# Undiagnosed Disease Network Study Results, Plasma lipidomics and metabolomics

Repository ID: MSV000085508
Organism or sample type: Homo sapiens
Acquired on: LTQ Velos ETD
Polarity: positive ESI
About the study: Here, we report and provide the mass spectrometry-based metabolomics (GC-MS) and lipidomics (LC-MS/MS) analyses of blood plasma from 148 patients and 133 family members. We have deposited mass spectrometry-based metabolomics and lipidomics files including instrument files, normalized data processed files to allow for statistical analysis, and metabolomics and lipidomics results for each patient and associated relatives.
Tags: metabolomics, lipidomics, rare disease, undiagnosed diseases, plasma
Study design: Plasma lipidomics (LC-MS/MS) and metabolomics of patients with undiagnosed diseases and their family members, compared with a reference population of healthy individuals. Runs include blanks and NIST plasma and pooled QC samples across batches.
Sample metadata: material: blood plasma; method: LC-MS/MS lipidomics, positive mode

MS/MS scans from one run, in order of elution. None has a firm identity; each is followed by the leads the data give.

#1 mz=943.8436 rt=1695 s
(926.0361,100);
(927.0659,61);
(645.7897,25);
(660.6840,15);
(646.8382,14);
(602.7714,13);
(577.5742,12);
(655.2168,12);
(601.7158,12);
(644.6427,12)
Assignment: Best ion formula, uncertain: C59H111N2O6+. Another ion of the same compound would help confirm this.

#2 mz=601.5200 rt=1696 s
(601.5199,100) (precursor);
(95.0854,15) (C7H11+);
(263.2375,10) (C18H31O+);
(109.1012,10) (C8H13+);
(265.2529,9) (C18H33O+);
(135.1171,9) (C10H15+);
(121.1013,8) (C9H13+);
(123.1170,7) (C9H15+);
(149.1327,5) (C11H17+);
(97.1011,5) (C7H13+)
Assignment: Ion C39H69O4+, likely [M+H-H2O]+ of C39H70O5; structure open.

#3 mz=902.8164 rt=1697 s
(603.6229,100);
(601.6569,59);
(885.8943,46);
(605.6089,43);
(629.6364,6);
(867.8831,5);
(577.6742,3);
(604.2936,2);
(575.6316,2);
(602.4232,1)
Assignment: Best ion formula, uncertain: C57H108NO6+.

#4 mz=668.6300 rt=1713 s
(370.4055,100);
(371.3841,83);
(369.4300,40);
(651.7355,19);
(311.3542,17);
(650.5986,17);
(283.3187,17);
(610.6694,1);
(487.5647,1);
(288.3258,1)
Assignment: Best ion formula, uncertain: C45H82NO2+. This scan alone may not settle the call.

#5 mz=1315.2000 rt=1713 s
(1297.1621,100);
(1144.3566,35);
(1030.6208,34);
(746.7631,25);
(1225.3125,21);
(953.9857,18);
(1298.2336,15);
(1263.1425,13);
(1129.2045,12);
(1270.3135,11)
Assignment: Best ion formula, uncertain: C90H156NO4+. Another ion of the same compound would help confirm this.

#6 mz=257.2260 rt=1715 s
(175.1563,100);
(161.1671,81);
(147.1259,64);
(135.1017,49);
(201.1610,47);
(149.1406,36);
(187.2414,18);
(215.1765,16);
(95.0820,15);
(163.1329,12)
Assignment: Composition C19H29+; not identified further. This scan alone may not settle the call. Much of the strong signal is not assigned to this ion.

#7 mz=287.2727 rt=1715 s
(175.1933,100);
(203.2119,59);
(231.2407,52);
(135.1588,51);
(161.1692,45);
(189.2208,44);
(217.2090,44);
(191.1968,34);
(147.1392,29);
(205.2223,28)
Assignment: Composition C21H35+; not identified further. This scan alone may not settle the call. Much of the strong signal is not assigned to this ion.

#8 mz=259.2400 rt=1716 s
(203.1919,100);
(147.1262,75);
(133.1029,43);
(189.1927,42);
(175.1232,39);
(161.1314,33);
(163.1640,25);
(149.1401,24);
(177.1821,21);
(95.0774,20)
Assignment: No confident match or formula.

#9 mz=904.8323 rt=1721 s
(605.5485,100) (C39H73O4+);
(603.8303,47);
(631.6174,22);
(577.6191,21);
(887.8640,16);
(606.4583,6);
(888.8506,2);
(632.5944,2);
(578.6281,1);
(607.4911,1)
Assignment: Best ion formula, uncertain: C57H110NO6+. This scan alone may not settle the call.

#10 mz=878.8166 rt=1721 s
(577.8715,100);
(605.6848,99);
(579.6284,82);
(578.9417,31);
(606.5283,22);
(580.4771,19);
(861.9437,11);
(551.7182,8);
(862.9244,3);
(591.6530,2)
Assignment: Best ion formula, uncertain: C55H108NO6+. This scan alone may not settle the call. Much of the strong signal is not assigned to this ion.

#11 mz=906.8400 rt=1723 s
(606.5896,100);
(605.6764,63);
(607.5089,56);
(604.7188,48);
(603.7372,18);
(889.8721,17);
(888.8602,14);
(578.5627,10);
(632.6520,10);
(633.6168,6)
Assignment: Best ion formula, uncertain: C57H110NO6+. What was isolated is the M+2 isotope of that ion.

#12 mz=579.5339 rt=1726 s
(579.5351,100) (precursor);
(95.0855,36) (C7H11+);
(109.1013,26) (C8H13+);
(123.1171,17) (C9H15+);
(97.1011,16) (C7H13+);
(239.2376,13) (C16H31O+);
(137.1328,9) (C10H17+);
(111.1169,8) (C8H15+);
(267.2690,7) (C18H35O+);
(151.1485,3) (C11H19+)
Assignment: Best ion formula, uncertain: C37H71O4+.

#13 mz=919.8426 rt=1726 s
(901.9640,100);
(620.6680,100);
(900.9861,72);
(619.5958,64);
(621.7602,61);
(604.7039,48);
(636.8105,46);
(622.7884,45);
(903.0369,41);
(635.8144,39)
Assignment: Best ion formula, uncertain: C57H111N2O6+. Another ion of the same compound would help confirm this.

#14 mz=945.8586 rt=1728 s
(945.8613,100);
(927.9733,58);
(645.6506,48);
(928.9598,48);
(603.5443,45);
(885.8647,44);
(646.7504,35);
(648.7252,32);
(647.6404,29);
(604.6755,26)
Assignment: Best ion formula, uncertain: C59H113N2O6+. Another ion of the same compound would help confirm this.

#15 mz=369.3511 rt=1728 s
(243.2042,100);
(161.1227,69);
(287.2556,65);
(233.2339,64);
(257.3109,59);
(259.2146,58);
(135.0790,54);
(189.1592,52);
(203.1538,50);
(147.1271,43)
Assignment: Best ion formula, uncertain: C27H45+. This scan alone may not settle the call. Much of the strong signal is not assigned to this ion.

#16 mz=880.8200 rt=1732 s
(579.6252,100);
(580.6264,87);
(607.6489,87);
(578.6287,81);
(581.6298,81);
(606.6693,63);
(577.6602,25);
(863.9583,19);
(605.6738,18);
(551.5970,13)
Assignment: Best ion formula, uncertain: C55H108NO6+. What was isolated is the M+2 isotope of that ion.

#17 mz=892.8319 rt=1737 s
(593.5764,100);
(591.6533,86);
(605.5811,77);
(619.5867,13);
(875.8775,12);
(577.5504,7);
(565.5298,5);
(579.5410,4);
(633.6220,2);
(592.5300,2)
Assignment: Best ion formula, uncertain: C56H110NO6+.

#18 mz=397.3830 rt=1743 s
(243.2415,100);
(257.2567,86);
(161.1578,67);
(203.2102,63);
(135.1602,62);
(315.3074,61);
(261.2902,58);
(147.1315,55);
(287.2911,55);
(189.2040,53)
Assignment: Best ion formula, uncertain: C29H49+. This scan alone may not settle the call. Much of the strong signal is not assigned to this ion.

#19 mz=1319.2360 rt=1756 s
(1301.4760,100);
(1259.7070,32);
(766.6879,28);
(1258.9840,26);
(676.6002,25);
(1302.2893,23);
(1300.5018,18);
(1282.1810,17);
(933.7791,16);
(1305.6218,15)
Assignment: Best ion formula, uncertain: C90H160NO4+. Another ion of the same compound would help confirm this.

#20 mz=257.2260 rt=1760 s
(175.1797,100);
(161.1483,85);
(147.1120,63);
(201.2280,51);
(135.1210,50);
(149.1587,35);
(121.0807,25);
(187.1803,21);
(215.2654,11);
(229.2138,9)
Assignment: Composition C19H29+; not identified further. This scan alone may not settle the call. Much of the strong signal is not assigned to this ion.

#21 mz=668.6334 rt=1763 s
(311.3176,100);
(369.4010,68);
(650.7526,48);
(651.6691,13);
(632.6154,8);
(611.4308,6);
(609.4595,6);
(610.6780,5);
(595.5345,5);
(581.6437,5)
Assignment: Best ion formula, uncertain: C45H82NO2+.

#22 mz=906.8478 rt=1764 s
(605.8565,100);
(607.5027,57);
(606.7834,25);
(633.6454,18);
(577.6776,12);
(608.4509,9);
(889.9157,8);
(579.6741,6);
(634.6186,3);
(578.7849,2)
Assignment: Best ion formula, uncertain: C57H112NO6+. Much of the strong signal is not assigned to this ion.

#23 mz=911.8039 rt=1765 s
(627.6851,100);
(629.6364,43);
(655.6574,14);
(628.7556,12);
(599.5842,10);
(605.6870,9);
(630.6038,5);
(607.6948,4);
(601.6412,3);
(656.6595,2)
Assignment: Composition C57H108NaO6+; not identified further. This scan alone may not settle the call.

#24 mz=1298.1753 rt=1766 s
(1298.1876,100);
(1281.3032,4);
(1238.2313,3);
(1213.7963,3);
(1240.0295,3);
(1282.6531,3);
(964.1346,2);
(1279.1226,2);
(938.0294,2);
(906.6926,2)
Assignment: Best ion formula, uncertain: C90H153O4+. Another ion of the same compound would help confirm this.

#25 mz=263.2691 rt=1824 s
(132.1385,100) (C7H18NO+);
(104.9923,9);
(146.1545,2);
(245.2261,1)
Assignment: Best ion formula, uncertain: C14H35N2O2+.

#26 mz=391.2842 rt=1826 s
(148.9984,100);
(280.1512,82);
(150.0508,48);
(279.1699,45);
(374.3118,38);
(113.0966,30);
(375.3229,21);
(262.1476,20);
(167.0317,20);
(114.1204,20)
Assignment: Best ion formula, uncertain: C24H39O4+. Much of the strong signal is not assigned to this ion.

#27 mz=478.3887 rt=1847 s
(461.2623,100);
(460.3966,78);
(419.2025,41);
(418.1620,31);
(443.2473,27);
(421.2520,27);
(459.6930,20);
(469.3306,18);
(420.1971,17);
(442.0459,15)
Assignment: Best ion formula, uncertain: C29H52NO4+. This scan alone may not settle the call.

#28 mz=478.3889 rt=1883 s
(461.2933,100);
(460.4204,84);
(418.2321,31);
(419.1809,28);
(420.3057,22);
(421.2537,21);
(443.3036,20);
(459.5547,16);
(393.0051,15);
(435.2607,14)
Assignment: Best ion formula, uncertain: C29H52NO4+. This scan alone may not settle the call.

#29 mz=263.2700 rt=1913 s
(132.1385,100) (C7H18NO+);
(104.9923,10);
(146.1545,2);
(245.2269,1)
Assignment: Best ion formula, uncertain: C14H35N2O2+.

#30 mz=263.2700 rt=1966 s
(132.1384,100) (C7H18NO+);
(104.9923,10);
(146.1542,2);
(245.2273,1);
(245.1530,1);
(245.1176,1)
Assignment: Best ion formula, uncertain: C14H35N2O2+.
